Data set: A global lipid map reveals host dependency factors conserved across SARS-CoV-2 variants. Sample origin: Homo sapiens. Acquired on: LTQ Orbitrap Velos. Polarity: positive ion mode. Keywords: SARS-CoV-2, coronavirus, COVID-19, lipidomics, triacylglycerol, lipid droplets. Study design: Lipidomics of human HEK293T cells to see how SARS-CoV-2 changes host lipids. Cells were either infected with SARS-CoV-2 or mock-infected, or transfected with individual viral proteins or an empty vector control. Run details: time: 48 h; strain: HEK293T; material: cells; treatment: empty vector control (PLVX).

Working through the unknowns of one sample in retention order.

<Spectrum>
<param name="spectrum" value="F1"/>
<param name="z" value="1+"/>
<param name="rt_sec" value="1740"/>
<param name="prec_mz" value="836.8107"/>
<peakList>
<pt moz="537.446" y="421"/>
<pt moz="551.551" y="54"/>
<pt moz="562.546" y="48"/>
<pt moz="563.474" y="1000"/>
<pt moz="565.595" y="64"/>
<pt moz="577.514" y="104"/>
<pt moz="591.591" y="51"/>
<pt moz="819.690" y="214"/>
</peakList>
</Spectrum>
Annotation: Ion formula probably C53H106NO5+. Some main peaks are unassigned, so the spectrum may be mixed.

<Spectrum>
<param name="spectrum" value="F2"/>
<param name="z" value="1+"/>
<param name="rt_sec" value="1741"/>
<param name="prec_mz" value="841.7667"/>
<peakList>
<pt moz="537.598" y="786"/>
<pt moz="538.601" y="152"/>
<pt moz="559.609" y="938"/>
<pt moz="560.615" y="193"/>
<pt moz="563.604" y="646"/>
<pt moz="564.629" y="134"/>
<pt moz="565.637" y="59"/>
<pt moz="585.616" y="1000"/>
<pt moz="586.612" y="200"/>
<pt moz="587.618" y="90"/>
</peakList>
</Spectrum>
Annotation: Ion formula probably C53H102NaO5+. This ion alone may not settle the call.

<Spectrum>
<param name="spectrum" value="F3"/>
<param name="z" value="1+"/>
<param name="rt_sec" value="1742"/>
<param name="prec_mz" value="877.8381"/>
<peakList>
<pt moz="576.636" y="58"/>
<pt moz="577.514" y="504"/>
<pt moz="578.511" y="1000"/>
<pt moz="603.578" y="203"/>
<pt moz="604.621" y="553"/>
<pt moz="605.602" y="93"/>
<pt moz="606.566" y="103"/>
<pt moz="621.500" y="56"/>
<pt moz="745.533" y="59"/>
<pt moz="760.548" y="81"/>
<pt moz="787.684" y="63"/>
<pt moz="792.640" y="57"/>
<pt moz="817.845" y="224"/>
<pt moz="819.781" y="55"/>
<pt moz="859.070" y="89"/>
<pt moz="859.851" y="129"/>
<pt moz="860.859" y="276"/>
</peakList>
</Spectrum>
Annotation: Ion formula probably C55H109N2O5+. This scan alone may not settle the call.

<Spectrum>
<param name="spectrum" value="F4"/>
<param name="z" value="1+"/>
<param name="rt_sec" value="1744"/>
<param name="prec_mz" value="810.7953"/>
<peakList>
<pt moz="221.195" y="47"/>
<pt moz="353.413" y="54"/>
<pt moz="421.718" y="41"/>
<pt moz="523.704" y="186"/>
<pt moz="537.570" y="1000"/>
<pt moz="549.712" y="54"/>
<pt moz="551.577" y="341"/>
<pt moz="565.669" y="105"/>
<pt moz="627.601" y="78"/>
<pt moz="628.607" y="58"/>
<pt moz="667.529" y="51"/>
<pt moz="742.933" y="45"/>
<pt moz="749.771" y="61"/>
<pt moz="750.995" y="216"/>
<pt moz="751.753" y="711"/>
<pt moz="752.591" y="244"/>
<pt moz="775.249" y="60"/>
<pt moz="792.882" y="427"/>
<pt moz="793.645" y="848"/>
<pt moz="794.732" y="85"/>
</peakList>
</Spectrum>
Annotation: Ion formula probably C51H104NO5+. This scan alone may not settle the call.

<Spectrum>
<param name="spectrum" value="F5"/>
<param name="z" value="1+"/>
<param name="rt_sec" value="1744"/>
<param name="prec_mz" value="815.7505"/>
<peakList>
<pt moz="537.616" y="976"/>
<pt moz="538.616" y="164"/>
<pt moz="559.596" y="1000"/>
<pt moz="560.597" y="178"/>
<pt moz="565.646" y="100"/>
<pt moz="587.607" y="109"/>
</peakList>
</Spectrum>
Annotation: Ion formula probably C51H100NaO5+. This ion alone may not settle the call.

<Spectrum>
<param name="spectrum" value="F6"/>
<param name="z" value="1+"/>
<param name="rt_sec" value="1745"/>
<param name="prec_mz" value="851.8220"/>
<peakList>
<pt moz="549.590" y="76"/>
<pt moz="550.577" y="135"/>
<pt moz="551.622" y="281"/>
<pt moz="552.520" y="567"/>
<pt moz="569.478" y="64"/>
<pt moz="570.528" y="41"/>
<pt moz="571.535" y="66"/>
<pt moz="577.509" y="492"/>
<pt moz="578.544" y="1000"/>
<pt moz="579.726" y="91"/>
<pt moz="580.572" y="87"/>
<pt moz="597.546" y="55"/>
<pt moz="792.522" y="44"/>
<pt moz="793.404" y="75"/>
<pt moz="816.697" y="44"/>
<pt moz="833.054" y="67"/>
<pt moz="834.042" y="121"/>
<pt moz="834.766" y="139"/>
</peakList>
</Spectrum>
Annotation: Ion formula probably C53H107N2O5+. This scan alone may not settle the call.

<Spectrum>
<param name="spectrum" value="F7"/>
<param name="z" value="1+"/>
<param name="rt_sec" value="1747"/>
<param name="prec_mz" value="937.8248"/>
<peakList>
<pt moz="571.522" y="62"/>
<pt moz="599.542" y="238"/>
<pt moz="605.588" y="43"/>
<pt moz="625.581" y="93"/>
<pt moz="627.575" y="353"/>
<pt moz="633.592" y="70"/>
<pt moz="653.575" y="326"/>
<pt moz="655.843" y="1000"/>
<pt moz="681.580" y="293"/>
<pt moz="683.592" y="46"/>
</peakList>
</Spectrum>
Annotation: Composition C59H110NaO6+; not identified further. This scan alone may not settle the call.

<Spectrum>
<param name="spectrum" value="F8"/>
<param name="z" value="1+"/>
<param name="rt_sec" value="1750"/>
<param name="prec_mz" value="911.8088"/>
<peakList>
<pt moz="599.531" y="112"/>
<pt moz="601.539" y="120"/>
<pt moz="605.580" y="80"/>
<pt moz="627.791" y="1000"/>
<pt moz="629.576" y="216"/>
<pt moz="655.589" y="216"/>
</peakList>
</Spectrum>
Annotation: Composition C57H108NaO6+; not identified further. This scan alone may not settle the call.
